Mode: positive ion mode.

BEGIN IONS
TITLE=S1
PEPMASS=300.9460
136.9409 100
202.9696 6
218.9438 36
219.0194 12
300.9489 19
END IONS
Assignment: Likely inorganic or metal-containing ion. (p = 0.80). tR 27 s.

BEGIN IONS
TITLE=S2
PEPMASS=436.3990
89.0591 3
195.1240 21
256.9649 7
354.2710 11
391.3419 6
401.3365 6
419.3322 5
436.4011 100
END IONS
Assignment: Tentatively 2-[2-[2-(2-hexadecoxyethoxy)ethoxy]ethoxy]ethanol, CCCCCCCCCCCCCCCCOCCOCCOCCOCCO or a related isomer (C24H50O5, [M+NH4]+). (p = 0.63). tR 163 s.
Structure candidates for C24H50O5 [M+NH4]+, most likely first: 2-[2-[2-(2-hexadecoxyethoxy)ethoxy]ethoxy]ethanol, CCCCCCCCCCCCCCCCOCCOCCOCCOCCO: 63%; not listed: 37%
Annotated peaks: 195.1240 C8H19O5+; 391.3419 C22H47O5+ (C2H7N lost); 436.4011 precursor

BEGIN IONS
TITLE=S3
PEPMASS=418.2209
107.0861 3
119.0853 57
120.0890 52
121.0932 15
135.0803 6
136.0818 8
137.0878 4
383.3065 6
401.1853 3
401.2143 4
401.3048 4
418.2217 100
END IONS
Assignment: Small ions: 119.0853 C9H11+, 107.0861 C8H11+. tR 48 s.

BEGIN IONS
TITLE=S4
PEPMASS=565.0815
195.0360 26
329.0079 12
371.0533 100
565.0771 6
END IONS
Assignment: Candidate ion formulas, none certain: C16H27N2O16P2+, score 0.11. tR 179 s.

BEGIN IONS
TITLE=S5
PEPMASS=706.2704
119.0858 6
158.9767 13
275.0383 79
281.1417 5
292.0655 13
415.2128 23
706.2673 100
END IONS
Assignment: Small ions: 119.0858 C9H11+. Candidate ion formulas, none certain: C34H44NO15+, score 0.33. tR 49 s.

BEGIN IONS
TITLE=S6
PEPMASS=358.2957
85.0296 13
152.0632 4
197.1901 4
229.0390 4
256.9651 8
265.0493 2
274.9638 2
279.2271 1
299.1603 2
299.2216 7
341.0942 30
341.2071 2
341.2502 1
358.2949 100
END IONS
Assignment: The ion is C20H40NO4+. tR 48 s.

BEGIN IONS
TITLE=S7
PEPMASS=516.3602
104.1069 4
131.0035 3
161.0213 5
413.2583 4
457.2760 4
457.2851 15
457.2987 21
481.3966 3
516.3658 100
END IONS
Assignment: Neutral losses: C3H9N to 457.2851. Small ions: 104.1069 C5H14NO+. tR 128 s.

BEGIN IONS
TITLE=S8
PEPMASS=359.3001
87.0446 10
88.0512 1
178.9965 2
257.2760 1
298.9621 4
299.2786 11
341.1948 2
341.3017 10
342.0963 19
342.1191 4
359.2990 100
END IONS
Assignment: Neutral losses: C2H4O2 to 299.2786. Small ions: 87.0446 C4H7O2+. tR 178 s.

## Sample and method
Species: Homo sapiens
Study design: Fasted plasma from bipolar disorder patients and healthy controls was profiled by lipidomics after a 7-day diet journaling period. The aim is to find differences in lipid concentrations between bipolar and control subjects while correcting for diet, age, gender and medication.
Sample metadata: material: fasted plasma; method: positive mode QTOF; clinical group: bipolar disorder (type I)
Study: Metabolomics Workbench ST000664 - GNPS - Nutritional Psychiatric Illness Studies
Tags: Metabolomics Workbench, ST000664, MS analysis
